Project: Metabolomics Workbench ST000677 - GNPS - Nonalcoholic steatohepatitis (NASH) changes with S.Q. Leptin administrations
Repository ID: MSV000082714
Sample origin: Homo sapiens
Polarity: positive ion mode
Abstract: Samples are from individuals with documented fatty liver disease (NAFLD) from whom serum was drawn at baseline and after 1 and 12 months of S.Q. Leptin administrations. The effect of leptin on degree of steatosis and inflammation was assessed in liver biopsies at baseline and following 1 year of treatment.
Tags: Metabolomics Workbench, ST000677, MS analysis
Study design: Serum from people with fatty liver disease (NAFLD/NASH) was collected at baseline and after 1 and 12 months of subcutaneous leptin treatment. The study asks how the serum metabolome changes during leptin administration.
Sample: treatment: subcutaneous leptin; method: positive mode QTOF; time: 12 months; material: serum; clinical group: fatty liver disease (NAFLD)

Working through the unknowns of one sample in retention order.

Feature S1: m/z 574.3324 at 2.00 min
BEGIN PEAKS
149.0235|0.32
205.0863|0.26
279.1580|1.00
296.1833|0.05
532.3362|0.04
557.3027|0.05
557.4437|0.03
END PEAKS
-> Candidate ion formulas, none certain: C30H49NNaO8+ (score 0.26, explains 73%); C32H48NO8+ (score 0.09, explains 73%). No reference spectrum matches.

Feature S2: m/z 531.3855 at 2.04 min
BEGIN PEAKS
119.0859|0.15 C9H11+
133.0652|0.03 C9H9O+
235.1477|0.01
243.1001|0.01
263.1275|0.02
307.1172|0.01
397.1992|0.03
411.1821|0.02
529.6934|0.01
531.3860|1.00 precursor
END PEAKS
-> Likely formula C27H56O8 ([M+Na]+, ion C27H56NaO8+). Another ion of the same compound would help confirm this. Estimated probability 0.86.

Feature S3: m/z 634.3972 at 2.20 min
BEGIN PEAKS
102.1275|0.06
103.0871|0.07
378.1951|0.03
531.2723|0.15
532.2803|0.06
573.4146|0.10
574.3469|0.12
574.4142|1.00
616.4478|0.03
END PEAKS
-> Small ions: 103.0871 C4H11N2O+, 102.1275 C6H16N+. No formula scored well. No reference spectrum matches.

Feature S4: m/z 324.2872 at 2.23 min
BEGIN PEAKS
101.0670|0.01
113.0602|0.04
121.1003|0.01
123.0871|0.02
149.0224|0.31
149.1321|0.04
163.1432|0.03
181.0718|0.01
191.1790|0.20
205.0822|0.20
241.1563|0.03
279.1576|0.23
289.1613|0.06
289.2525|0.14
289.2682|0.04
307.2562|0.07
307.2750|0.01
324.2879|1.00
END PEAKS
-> Small ions: 149.1321 C11H17+, 113.0602 C6H9O2+. No formula scored well. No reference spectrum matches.

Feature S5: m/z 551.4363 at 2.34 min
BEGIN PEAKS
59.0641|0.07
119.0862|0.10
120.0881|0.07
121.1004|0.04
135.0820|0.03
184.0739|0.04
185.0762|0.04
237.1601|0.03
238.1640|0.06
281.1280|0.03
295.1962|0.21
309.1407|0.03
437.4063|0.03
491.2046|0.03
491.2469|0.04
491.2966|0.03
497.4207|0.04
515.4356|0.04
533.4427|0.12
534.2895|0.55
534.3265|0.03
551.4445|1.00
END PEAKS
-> Small ions: 121.1004 C9H13+, 119.0862 C9H11+. No formula scored well. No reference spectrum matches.

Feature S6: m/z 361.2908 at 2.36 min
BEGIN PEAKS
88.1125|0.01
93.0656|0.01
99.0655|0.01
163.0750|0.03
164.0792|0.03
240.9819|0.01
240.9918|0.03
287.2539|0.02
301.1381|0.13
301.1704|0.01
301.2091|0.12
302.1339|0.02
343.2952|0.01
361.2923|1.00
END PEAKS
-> Small ions: 99.0655 C3H7N4+, 88.1125 C5H14N+. No formula scored well. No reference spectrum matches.

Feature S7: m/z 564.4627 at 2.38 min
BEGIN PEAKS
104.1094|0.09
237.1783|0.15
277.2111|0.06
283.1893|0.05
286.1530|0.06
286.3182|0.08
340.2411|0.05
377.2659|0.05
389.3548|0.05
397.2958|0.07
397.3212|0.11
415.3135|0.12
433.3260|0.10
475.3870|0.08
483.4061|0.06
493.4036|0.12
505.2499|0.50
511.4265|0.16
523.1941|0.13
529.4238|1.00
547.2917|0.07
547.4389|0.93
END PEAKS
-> Neutral losses: NH3 to 547.4389, H2O + NH3 to 529.4238. No formula scored well. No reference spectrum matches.

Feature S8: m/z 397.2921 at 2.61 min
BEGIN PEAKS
81.0371|0.01
91.0523|0.01
111.0450|0.01
119.0850|0.23 C9H11+
133.0634|0.04
135.0760|0.01
199.1109|0.01
201.1302|0.01
207.1007|0.02
262.3058|0.01
263.1294|0.10
266.9574|0.01
277.0936|0.01
296.2010|0.01
315.2298|0.03
337.1971|0.02
397.2932|1.00 precursor
END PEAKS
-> Likely formula C21H42O5 ([M+Na]+, ion C21H42NaO5+). Another ion of the same compound would help confirm this. Estimated probability 0.78.

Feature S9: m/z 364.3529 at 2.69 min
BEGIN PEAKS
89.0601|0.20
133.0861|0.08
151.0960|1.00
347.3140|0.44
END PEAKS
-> Small ions: 133.0861 C6H13O3+, 89.0601 C4H9O2+. Often a marker: 89.0601 (polyethylene glycol unit); isomers are possible. No formula scored well. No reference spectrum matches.

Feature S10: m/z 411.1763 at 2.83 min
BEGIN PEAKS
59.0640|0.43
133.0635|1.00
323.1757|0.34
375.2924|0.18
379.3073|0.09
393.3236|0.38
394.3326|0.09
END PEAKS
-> Best ion formula, uncertain: C22H28NaO6+.

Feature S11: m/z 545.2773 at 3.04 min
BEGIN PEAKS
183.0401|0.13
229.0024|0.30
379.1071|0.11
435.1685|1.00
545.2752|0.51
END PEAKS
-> Candidate ion formulas, none certain: C32H43NaO4P+ (score 0.08, explains 96%). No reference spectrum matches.

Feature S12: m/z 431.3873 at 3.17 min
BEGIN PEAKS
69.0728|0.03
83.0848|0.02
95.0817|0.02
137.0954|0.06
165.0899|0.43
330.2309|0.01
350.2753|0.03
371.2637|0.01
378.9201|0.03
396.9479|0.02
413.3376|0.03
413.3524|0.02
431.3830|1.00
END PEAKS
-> Candidate ion formulas, none certain: C29H51O2+ (score 0.50, explains 36%). Top candidate: [M+H]+ of C29H50O2. If C29H51O2+: peaks explained: 165.0899 C10H13O2+, 137.0954 C9H13O+. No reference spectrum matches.

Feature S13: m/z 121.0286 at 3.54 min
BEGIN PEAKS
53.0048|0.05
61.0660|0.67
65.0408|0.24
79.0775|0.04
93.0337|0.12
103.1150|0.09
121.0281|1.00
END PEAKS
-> Composition C7H5O2+; not identified further.

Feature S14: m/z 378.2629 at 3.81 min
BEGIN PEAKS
55.0551|0.03
83.0852|0.10 C6H11+
100.1116|1.00 C6H14N+
205.0907|0.05
235.0630|0.04
257.9727|0.07
261.0493|0.06
262.0464|0.03
279.0911|0.13
279.1599|0.10 C16H23O4+
297.0015|0.07
325.2198|0.05
343.2274|0.17 C22H31O3+
343.2812|0.06
361.3224|0.06
378.2656|0.94 precursor
END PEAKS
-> Likely formula C22H35NO4 ([M+H]+, ion C22H36NO4+). Estimated probability 0.89.

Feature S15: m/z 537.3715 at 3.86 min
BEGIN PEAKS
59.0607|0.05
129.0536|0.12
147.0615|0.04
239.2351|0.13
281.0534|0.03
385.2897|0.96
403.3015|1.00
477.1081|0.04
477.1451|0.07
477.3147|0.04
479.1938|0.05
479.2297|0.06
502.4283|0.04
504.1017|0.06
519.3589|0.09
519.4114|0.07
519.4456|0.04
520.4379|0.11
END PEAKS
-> Candidate ion formulas, none certain: C30H53N2O4S+ (score 0.26, explains 60%). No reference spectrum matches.

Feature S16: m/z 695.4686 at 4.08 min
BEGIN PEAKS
219.1731|0.57 C15H23O+
242.1125|0.05 C10H16N3O4+
460.2760|0.05
579.5400|0.04
580.5357|0.56
597.4075|0.04 C39H53N2O3+
622.3852|0.06 C36H52N3O6+
635.1644|0.02
635.3621|0.04
635.4089|0.04
635.4534|0.02
678.4448|0.33 C40H60N3O6+
695.4710|1.00 precursor
END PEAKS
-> Best ion formula, uncertain: C40H63N4O6+. Estimated probability 0.67.

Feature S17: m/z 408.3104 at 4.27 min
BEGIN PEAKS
71.0868|0.03
113.1328|0.03
149.0224|1.00 C8H5O3+
167.0326|0.16 C8H7O4+
261.1488|0.04
279.1586|0.11 C16H23O4+
391.2834|0.72 C24H39O4+
END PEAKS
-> Likely formula C24H38O4 ([M+NH4]+, ion C24H42NO4+). Estimated probability 0.87.
Chance of each structure for C24H38O4 [M+NH4]+: Bis(2-ethylhexyl) terephthalate, CCCCC(CC)COC(=O)c1ccc(C(=O)OCC(CC)CCCC)cc1: 0.30 | bis(2-ethylhexyl) benzene-1,3-dicarboxylate, CCCCC(CC)COC(=O)c1cccc(C(=O)OCC(CC)CCCC)c1: 0.09 | dioctyl benzene-1,4-dicarboxylate, CCCCCCCCOC(=O)c1ccc(C(=O)OCCCCCCCC)cc1: 0.06 | bis(6-methylheptyl) benzene-1,3-dicarboxylate, CC(C)CCCCCOC(=O)c1cccc(C(=O)OCCCCCC(C)C)c1: 0.04 | dioctyl benzene-1,3-dicarboxylate, CCCCCCCCOC(=O)c1cccc(C(=O)OCCCCCCCC)c1: 0.04 | something else: 0.47

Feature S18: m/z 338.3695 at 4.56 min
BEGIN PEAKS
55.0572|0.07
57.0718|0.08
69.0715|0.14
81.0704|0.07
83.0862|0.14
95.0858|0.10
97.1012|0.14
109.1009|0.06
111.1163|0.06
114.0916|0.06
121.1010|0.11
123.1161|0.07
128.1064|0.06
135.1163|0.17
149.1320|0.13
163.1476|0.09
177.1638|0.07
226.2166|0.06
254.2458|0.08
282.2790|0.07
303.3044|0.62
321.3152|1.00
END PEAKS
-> Small ions: 135.1163 C10H15+, 123.1161 C9H15+, 121.1010 C9H13+, 114.0916 C6H12NO+, 111.1163 C8H15+, 109.1009 C8H13+, 97.1012 C7H13+, 95.0858 C7H11+, 83.0862 C6H11+, 81.0704 C6H9+. No formula scored well. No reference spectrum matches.

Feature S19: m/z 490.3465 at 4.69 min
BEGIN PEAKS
249.0687|0.03
305.1304|0.14 C17H22O3P+
361.1930|0.52 C21H30O3P+
417.2532|0.39 C25H38O3P+
473.3147|1.00 C29H46O3P+
490.3516|0.10
END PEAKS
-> Best ion formula, uncertain: C29H49NO3P+. Estimated probability 0.64.
Chance of each structure for C29H45O3P [M+NH4]+: bis(2,4-ditert-butylphenyl) methyl phosphite, COP(Oc1ccc(C(C)(C)C)cc1C(C)(C)C)Oc1ccc(C(C)(C)C)cc1C(C)(C)C: 0.30 | CC(C)(C)c1ccc(OP(C)(=O)Oc2ccc(C(C)(C)C)cc2C(C)(C)C)c(C(C)(C)C)c1: 0.11 | something else: 0.59

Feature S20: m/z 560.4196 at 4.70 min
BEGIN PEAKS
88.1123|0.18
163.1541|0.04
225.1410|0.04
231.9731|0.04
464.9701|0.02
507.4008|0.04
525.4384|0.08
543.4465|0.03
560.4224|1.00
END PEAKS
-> Small ions: 163.1541 C6H19N4O+, 88.1123 C5H14N+. No formula scored well. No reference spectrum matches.

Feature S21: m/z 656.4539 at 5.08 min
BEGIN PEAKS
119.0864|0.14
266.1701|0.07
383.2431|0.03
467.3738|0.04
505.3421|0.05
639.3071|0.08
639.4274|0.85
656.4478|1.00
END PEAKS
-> Neutral losses: NH3 to 639.4274. Small ions: 119.0864 C9H11+. No formula scored well. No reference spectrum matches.

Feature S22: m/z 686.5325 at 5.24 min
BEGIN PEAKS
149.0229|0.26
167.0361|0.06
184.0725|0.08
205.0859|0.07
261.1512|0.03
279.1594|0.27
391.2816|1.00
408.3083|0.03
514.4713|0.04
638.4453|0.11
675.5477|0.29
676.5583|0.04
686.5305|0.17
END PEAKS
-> Candidate ion formulas, none certain: C42H72NO6+ (score 0.30, explains 71%). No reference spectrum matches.
